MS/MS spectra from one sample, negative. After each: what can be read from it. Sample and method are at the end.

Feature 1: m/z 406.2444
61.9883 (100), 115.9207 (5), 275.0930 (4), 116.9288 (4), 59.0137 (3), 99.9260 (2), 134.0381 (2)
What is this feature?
Ranked ion formulas (unconfirmed): C19H36NO8- 0.52. Collision energy 27.5.

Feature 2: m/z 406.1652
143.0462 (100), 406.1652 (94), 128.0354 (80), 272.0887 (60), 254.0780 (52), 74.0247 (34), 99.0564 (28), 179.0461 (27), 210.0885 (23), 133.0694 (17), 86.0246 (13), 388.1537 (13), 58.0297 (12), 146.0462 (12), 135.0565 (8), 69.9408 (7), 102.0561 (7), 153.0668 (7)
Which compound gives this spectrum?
[M-H]- of C16H29N3O7S; a weak lead is CCCCCC(O)SCC(NC(=O)CCC(N)C(=O)O)C(=O)NCC(=O)O or something close to it. Class: Carboxylic acids and derivatives. Collision energy 27.5.
Fragment ions: 406.1652 C16H28N3O7S- precursor | 272.0887 C10H14N3O6- | 254.0780 C10H12N3O5- | 210.0885 C9H12N3O3- | 179.0461 C8H7N2O3- | 153.0668 C7H9N2O2- | 146.0462 C5H8NO4- | 143.0462 C5H7N2O3- | 135.0565 C7H7N2O- | 133.0694 C6H13OS- | 128.0354 C5H6NO3- | 102.0561 C4H8NO2- | 99.0564 C4H7N2O- | 86.0246 C3H4NO2- | 74.0247 C2H4NO2- | 58.0297 C2H4NO-

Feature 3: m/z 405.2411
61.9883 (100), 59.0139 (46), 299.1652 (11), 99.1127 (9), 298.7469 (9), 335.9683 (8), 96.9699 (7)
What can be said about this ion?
Ranked ion formulas (unconfirmed): C22H33N2O5- 0.09. Low-mass fragments fit 59.0139 C2H3O2-. Collision energy 27.5.

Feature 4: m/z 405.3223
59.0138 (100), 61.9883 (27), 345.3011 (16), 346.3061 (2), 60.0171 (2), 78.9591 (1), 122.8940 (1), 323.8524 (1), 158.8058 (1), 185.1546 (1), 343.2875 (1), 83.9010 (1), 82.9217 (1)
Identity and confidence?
Tentative composition C22H45O6-. Collision energy 27.5.
Fragment ions: 345.3011 C20H41O4- (C2H4O2 lost) | 59.0138 C2H3O2-

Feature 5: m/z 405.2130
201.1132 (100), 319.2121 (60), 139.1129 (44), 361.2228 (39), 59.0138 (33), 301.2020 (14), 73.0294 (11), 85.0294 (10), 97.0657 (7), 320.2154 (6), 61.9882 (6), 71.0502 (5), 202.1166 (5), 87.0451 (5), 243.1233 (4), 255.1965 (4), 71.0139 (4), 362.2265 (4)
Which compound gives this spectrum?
Ion C19H33O9-, likely [M-H]- of C19H34O9; structure open. Collision energy 27.5.
Fragment ions: 301.2020 C16H29O5- | 255.1965 C15H27O3- | 201.1132 C10H17O4- | 139.1129 C9H15O- | 97.0657 C6H9O- | 87.0451 C4H7O2- | 85.0294 C4H5O2- | 73.0294 C3H5O2- | 71.0502 C4H7O- | 59.0138 C2H3O2-

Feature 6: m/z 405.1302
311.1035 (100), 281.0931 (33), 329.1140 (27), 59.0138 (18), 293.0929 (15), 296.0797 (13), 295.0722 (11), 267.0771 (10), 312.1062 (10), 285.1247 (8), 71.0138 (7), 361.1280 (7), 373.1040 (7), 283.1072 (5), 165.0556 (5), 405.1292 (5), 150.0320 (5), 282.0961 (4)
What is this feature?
Tentative composition C19H21N2O8-. Collision energy 27.5.
Fragment ions: 405.1292 C19H21N2O8- precursor | 373.1040 C18H17N2O7- (CH4O lost) | 329.1140 C17H17N2O5- (C2H4O3 lost) | 311.1035 C17H15N2O4- (C2H6O4 lost) | 295.0722 C16H11N2O4- | 293.0929 C17H13N2O3- | 285.1247 C16H17N2O3- | 281.0931 C16H13N2O3- | 165.0556 C9H9O3- | 71.0138 C3H3O2- | 59.0138 C2H3O2-

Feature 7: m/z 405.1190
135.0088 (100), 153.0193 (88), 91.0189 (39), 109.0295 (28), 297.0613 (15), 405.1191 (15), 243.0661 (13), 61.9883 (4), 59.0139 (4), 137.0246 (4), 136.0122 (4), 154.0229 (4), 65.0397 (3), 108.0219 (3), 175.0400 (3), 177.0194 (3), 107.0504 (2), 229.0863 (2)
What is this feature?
[M-H]- of C20H22O9; a weak lead is O=C(OCc1ccccc1)c1ccc(OC2OC(CO)C(O)C(O)C2O)cc1O or something close to it. Collision energy 27.5.
Fragment ions: 405.1191 C20H21O9- precursor | 297.0613 C13H13O8- | 243.0661 C14H11O4- | 153.0193 C7H5O4- | 109.0295 C6H5O2- | 59.0139 C2H3O2-
Chance of each structure for C20H22O9 [M-H]-: O=C(OCc1ccccc1)c1c(O)cccc1OC1OC(CO)C(O)C(O)C1O, p=0.30 | O=C(OCc1ccccc1)c1ccc(OC2OC(CO)C(O)C(O)C2O)cc1O, p=0.03 | trichocarpin, O=C(OCc1ccccc1)c1cc(O)ccc1OC1OC(CO)C(O)C(O)C1O, p=0.03 | none of these, p=0.64

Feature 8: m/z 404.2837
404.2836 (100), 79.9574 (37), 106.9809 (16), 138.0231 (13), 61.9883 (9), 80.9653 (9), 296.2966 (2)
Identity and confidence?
Tentative composition C21H42NO4S-. Collision energy 27.5.
Fragment ions: 404.2836 C21H42NO4S- precursor | 296.2966 C19H38NO- | 138.0231 C3H8NO3S- | 106.9809 C2H3O3S- | 80.9653 HO3S-

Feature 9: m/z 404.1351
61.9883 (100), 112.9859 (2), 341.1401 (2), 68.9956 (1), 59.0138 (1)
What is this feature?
Tentative composition C20H22NO8-. Collision energy 27.5.

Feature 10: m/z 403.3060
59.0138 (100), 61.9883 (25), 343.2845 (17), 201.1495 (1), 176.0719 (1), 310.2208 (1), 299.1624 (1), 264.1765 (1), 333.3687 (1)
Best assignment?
Ranked ion formulas (unconfirmed): C22H43O6- 0.70. Precursor loses C2H4O2 to 343.2845. Low-mass fragments fit 59.0138 C2H3O2-. Collision energy 27.5.

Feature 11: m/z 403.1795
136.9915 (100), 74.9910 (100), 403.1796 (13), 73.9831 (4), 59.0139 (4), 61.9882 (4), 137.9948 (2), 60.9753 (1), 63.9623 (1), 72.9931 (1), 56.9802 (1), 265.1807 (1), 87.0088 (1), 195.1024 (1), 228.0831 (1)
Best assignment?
Ranked ion formulas (unconfirmed): C19H31O7S- 0.23. Collision energy 27.5.

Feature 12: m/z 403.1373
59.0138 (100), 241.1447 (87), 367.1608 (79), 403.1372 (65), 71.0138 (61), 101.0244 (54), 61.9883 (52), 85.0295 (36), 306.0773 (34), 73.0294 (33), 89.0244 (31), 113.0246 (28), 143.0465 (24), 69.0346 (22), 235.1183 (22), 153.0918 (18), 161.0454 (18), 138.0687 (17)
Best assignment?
Precursor loses HCl to 367.1608. Low-mass fragments fit 143.0465 C5H7N2O3-, 113.0246 C5H5O3-, 101.0244 C4H5O3-, 89.0244 C3H5O3-, 85.0295 C4H5O2-, 73.0294 C3H5O2-, 71.0138 C3H3O2-, 69.0346 C4H5O-, 59.0138 C2H3O2-. Collision energy 27.5.

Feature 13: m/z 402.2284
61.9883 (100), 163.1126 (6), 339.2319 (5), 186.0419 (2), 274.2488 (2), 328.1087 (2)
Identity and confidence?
Ranked ion formulas (unconfirmed): C23H32NO5- 0.65. Collision energy 27.5.

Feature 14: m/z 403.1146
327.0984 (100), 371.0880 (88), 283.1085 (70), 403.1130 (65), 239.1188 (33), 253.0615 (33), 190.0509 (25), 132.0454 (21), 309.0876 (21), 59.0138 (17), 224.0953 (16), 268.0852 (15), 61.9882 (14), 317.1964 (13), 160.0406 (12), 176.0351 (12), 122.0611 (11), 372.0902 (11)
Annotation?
Precursor loses CH4O to 371.0880. Low-mass fragments fit 132.0454 C8H6NO-, 122.0611 C7H8NO-, 59.0138 C2H3O2-. Collision energy 27.5.

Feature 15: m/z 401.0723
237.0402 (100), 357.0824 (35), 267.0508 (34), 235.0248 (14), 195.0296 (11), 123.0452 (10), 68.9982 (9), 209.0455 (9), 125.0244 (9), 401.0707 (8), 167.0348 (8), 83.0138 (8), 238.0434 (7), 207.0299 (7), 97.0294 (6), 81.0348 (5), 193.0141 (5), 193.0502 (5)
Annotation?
Ion C16H17O12-, likely [M-H]- of C16H18O12; structure open. Collision energy 27.5.
Fragment ions: 401.0707 C16H17O12- precursor | 357.0824 C15H17O10- (CO2 lost) | 267.0508 C12H11O7- | 237.0402 C11H9O6- | 235.0248 C11H7O6- | 209.0455 C10H9O5- | 207.0299 C10H7O5- | 195.0296 C9H7O5- | 193.0502 C10H9O4- | 193.0141 C9H5O5- | 167.0348 C8H7O4- | 125.0244 C6H5O3- | 123.0452 C7H7O2- | 97.0294 C5H5O2- | 83.0138 C4H3O2- | 81.0348 C5H5O- | 68.9982 C3HO2-

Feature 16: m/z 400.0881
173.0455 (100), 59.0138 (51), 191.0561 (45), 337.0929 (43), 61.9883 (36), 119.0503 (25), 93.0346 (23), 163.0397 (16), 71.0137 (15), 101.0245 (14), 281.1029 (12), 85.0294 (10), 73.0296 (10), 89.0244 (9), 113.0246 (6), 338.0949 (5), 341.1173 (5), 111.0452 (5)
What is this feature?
Ranked ion formulas (unconfirmed): C16H18NO11- 0.74. If C16H18NO11-: fragments: 281.1029 C14H17O6-, 191.0561 C7H11O6-, 173.0455 C7H9O5-, 163.0397 C9H7O3-, 119.0503 C8H7O-, 113.0246 C5H5O3-, 111.0452 C6H7O2-, 101.0245 C4H5O3-, 93.0346 C6H5O-, 89.0244 C3H5O3-, 85.0294 C4H5O2-, 73.0296 C3H5O2-, 71.0137 C3H3O2-, 59.0138 C2H3O2-. Collision energy 27.5.

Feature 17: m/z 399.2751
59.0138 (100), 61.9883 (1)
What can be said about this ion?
Ion C22H39O6-, likely [M-H]- of C22H40O6; structure open. Collision energy 27.5.
Fragment ions: 59.0138 C2H3O2-

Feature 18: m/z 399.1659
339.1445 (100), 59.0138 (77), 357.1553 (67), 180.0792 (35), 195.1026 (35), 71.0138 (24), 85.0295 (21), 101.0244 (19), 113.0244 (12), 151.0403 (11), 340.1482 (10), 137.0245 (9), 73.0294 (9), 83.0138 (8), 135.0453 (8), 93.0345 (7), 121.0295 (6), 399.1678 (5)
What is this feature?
Ion formula C19H27O9-; adduct and structure open. Collision energy 27.5.
Fragment ions: 399.1678 C19H27O9- precursor | 357.1553 C17H25O8- (C2H2O lost) | 195.1026 C11H15O3- | 180.0792 C10H12O3-• | 151.0403 C8H7O3- | 137.0245 C7H5O3- | 135.0453 C8H7O2- | 121.0295 C7H5O2- | 113.0244 C5H5O3- | 101.0244 C4H5O3- | 93.0345 C6H5O- | 85.0295 C4H5O2- | 83.0138 C4H3O2- | 73.0294 C3H5O2- | 71.0138 C3H3O2- | 59.0138 C2H3O2-

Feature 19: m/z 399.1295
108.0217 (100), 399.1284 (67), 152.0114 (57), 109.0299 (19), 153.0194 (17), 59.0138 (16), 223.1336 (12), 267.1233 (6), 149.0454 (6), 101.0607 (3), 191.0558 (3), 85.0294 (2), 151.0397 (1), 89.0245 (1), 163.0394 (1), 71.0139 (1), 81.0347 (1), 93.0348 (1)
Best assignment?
[M-H]- of C18H24O10; a weak lead is CC(C)CC(=O)OCC1OC(Oc2cc(C(=O)O)ccc2O)C(O)C(O)C1O or something close to it. Collision energy 27.5.
Fragment ions: 399.1284 C18H23O10- precursor | 223.1336 C13H19O3- | 153.0194 C7H5O4- | 152.0114 C7H4O4-• | 149.0454 C5H9O5- | 109.0299 C6H5O2- | 108.0217 C6H4O2-• | 59.0138 C2H3O2-
Chance of each structure for C18H24O10 [M-H]-: CC(C)CC(=O)OCC1OC(Oc2cc(C(=O)O)ccc2O)C(O)C(O)C1O, p=0.21 | none of these, p=0.79

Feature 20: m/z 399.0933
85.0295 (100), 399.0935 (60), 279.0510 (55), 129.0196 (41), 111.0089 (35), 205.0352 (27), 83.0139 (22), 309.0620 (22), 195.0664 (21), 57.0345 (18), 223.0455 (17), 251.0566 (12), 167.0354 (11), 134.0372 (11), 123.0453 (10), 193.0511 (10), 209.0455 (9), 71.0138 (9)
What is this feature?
[M-H]- of C17H20O11; a weak lead is COc1cc(C=CC(=O)OC(C(=O)O)C(O)C(OC)C(O)C(=O)O)ccc1O or something close to it. Collision energy 27.5.
Fragment ions: 399.0935 C17H19O11- precursor | 309.0620 C14H13O8- (C3H6O3 lost) | 279.0510 C13H11O7- | 251.0566 C12H11O6- | 209.0455 C10H9O5- | 205.0352 C7H9O7- | 195.0664 C10H11O4- | 193.0511 C10H9O4- | 167.0354 C8H7O4- | 134.0372 C8H6O2-• | 129.0196 C5H5O4- | 123.0453 C7H7O2- | 111.0089 C5H3O3- | 85.0295 C4H5O2- | 83.0139 C4H3O2- | 71.0138 C3H3O2- | 57.0345 C3H5O-
Chance of each structure for C17H20O11 [M-H]-: COc1cc(C=CC(=O)OC(C(=O)O)C(O)C(OC)C(O)C(=O)O)ccc1O, p=0.22 | none of these, p=0.78

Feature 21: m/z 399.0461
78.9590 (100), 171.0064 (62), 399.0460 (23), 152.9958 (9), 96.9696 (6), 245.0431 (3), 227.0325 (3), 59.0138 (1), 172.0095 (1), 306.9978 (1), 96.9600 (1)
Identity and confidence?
[M-H]- of C9H22O13P2; best candidate, uncertain: bis(glycerophospho)glycerol, O=P(O)(OCC(O)CO)OCC(O)COP(=O)(O)OCC(O)CO. Collision energy 27.5.
Fragment ions: 399.0460 C9H21O13P2- precursor | 171.0064 C3H8O6P- | 152.9958 C3H6O5P- | 96.9696 H2O4P- | 78.9590 O3P-
Chance of each structure for C9H22O13P2 [M-H]-: bis(glycerophospho)glycerol, O=P(O)(OCC(O)CO)OCC(O)COP(=O)(O)OCC(O)CO, p=0.68 | O=P(O)(OCC(O)CO)OP(=O)(OCC(O)CO)OCC(O)CO, p=0.06 | none of these, p=0.26

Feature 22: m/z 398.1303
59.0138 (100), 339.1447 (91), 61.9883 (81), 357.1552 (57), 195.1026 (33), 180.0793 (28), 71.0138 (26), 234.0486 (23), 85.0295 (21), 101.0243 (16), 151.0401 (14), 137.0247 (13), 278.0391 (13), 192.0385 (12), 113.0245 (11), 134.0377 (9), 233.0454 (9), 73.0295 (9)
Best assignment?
Low-mass fragments fit 151.0401 C8H7O3-, 113.0245 C5H5O3-, 101.0243 C4H5O3-, 85.0295 C4H5O2-, 73.0295 C3H5O2-, 71.0138 C3H3O2-, 59.0138 C2H3O2-. Collision energy 27.5.

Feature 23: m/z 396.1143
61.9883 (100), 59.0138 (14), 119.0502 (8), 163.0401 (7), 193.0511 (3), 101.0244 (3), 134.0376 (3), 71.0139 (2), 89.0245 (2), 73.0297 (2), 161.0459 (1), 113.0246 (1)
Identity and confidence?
Ranked ion formulas (unconfirmed): C14H22NO12- 0.71. If C14H22NO12-: fragment formulas: 163.0401 C9H7O3-, 119.0502 C8H7O-, 59.0138 C2H3O2-. Collision energy 27.5.

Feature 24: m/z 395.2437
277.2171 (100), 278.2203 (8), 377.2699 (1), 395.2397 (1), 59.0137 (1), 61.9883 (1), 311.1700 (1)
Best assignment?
Tentative composition C22H35O6-. Collision energy 27.5.
Fragment ions: 277.2171 C18H29O2-

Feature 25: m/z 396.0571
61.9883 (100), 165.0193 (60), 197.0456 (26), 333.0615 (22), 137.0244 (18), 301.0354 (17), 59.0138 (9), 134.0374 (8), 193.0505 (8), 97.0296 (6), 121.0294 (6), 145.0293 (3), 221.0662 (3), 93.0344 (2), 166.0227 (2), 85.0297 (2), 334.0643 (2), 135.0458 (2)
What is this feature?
Ranked ion formulas (unconfirmed): C16H14NO11- 0.89. If C16H14NO11-: assigned ions: 301.0354 C15H9O7-, 197.0456 C9H9O5-, 193.0505 C10H9O4-, 165.0193 C8H5O4-, 137.0244 C7H5O3-, 121.0294 C7H5O2-, 97.0296 C5H5O2-, 59.0138 C2H3O2-. Collision energy 27.5.

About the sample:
Species named by the depositors: Zanthoxylum armatum
Acquired on: Q Exactive
Dataset: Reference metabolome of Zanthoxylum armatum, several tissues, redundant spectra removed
